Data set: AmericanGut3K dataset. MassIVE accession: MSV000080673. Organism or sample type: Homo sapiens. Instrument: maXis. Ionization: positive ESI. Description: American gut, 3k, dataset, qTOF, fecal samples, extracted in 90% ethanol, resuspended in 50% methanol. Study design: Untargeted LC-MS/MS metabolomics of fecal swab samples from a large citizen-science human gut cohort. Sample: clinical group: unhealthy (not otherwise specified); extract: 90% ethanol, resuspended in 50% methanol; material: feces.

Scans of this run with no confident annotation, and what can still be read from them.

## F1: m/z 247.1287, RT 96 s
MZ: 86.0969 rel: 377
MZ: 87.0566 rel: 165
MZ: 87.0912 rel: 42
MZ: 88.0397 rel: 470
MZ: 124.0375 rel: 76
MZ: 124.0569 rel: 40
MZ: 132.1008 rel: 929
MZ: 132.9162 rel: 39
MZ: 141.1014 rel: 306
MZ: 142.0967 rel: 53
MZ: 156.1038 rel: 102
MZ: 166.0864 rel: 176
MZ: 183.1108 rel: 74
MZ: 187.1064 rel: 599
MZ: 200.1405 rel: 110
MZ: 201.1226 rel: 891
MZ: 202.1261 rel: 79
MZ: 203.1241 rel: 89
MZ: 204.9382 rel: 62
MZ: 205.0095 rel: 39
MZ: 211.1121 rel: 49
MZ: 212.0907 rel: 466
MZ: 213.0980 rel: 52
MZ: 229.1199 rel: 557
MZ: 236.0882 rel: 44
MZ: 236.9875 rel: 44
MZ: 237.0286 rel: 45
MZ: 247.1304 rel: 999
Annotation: [M+H]+ of C10H18N2O5; a weak lead is aspartylleucine, CC(C)CC(NC(=O)C(N)CC(=O)O)C(=O)O or something close to it. Likely class: Carboxylic acids and derivatives. (p = 0.60).
Ranked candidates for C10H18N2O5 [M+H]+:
aspartylleucine, CC(C)CC(NC(=O)C(N)CC(=O)O)C(=O)O: 60%
Asp-Ile, CCC(C)C(NC(=O)C(N)CC(=O)O)C(=O)O: 11%
other: 29%
Assigned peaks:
247.1304 C10H19N2O5+ (precursor)
229.1199 C10H17N2O4+ (loss of H2O)
212.0907 C10H14NO4+ (loss of H2O + NH3)
201.1226 C9H17N2O3+ (loss of CH2O2)
166.0864 C9H12NO2+ (loss of CH7NO3)
141.1014 C7H13N2O+
88.0397 C3H6NO2+
87.0912 C4H11N2+
86.0969 C5H12N+

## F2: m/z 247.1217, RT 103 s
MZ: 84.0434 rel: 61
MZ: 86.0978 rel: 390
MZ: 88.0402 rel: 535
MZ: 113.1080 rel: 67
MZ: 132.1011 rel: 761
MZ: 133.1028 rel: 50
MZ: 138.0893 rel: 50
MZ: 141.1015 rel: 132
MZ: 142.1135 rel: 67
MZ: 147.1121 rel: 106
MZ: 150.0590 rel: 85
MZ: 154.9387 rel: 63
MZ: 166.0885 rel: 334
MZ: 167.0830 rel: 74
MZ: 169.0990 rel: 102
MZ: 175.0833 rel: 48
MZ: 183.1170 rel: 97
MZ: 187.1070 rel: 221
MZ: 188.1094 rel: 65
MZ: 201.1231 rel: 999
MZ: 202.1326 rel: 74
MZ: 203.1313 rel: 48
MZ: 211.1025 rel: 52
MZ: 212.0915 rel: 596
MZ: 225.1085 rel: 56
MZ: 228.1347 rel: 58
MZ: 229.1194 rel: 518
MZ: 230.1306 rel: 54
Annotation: Low-mass fragments fit 147.1121 C6H15N2O2+, 113.1080 C6H13N2+, 88.0402 C3H6NO2+. Formula: undetermined. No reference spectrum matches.

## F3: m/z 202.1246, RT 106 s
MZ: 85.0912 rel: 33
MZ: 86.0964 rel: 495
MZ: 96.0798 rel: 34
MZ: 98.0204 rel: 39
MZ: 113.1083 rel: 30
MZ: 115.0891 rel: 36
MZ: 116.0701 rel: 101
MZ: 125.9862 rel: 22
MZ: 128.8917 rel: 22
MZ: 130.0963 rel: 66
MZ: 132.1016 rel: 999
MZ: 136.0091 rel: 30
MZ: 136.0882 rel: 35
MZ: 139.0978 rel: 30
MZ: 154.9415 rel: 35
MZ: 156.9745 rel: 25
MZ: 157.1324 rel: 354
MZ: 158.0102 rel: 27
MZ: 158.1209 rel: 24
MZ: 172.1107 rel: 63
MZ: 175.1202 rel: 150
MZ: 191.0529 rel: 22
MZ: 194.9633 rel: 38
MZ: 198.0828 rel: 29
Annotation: Low-mass fragments fit 86.0964 C5H12N+. Commonly read as 86.0964 (leucine or isoleucine immonium), though other structures fit. Formula: undetermined. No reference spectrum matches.

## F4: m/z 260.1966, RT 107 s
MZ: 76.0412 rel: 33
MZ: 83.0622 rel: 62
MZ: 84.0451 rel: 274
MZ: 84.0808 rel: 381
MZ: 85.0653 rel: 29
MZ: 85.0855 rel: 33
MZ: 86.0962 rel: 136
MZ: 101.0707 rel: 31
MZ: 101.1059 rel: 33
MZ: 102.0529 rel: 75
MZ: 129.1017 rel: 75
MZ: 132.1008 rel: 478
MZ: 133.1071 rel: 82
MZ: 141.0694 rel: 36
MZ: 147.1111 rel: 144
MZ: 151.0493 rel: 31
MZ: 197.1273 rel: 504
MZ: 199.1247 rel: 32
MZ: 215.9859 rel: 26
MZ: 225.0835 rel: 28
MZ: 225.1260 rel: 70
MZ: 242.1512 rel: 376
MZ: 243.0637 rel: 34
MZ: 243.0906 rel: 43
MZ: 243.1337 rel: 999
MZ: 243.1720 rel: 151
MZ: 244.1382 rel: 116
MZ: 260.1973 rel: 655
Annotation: Low-mass fragments fit 86.0962 C5H12N+, 84.0808 C5H10N+, 84.0451 C4H6NO+. Commonly read as 84.0808 (lysine or pipecolate immonium), 84.0451 (glutamate or glutamine fragment), though other structures fit. Formula: undetermined. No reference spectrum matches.

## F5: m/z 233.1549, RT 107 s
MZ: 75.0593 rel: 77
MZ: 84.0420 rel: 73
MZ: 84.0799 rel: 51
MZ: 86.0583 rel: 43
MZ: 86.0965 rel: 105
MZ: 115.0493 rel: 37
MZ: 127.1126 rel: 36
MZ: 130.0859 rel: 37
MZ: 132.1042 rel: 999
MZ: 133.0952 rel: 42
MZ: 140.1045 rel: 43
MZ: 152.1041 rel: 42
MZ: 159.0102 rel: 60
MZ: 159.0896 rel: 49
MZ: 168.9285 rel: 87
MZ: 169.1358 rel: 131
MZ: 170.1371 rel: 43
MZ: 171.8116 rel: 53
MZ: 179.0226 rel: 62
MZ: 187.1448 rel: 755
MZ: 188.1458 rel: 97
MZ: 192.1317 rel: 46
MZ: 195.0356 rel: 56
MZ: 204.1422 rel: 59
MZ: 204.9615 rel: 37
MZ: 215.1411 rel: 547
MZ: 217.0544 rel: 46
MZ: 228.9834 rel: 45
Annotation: Formula: undetermined. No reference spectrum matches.

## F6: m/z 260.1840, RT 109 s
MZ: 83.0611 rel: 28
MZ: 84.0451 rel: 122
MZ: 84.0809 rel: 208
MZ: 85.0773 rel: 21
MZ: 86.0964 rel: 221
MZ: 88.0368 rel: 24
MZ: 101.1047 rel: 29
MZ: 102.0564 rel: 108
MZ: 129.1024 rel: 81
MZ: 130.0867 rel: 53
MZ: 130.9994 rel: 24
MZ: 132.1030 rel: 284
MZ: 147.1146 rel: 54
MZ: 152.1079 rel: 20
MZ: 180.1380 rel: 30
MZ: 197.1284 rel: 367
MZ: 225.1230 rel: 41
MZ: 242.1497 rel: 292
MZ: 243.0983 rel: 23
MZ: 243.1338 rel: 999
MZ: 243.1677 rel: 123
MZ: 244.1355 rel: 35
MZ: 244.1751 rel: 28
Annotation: Low-mass fragments fit 86.0964 C5H12N+, 84.0809 C5H10N+. Commonly read as 86.0964 (leucine or isoleucine immonium), 84.0809 (lysine or pipecolate immonium), though other structures fit. Formula: undetermined. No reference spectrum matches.

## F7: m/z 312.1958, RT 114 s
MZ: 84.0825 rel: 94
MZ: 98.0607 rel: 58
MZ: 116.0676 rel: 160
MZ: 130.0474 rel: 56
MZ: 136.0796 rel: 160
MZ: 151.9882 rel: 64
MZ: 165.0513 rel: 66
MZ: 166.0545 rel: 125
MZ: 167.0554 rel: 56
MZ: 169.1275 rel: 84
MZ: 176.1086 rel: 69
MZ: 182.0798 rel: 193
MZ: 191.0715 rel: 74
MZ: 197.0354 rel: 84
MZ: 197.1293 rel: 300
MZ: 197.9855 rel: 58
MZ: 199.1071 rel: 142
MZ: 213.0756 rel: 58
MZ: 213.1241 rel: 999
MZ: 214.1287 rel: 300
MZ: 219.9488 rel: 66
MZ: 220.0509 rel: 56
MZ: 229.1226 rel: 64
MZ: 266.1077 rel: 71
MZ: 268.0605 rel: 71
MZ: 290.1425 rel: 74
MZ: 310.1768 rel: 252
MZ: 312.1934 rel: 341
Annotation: Ion formula probably C20H26NO2+. Some main peaks are unassigned, so the spectrum may be mixed.

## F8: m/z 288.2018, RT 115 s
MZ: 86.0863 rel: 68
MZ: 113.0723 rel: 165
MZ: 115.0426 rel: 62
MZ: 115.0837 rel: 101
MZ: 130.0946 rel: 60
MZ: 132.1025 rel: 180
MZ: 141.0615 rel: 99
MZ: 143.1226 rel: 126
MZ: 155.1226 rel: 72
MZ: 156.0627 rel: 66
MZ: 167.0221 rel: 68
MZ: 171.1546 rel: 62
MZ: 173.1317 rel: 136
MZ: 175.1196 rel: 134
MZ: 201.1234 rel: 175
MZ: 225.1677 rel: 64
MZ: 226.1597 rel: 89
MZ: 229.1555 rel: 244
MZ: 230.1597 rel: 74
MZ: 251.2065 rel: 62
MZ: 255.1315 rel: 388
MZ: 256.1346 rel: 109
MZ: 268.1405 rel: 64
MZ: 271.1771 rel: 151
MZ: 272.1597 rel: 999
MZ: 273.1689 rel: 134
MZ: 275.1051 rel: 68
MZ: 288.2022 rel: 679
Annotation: Formula: undetermined. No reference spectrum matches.
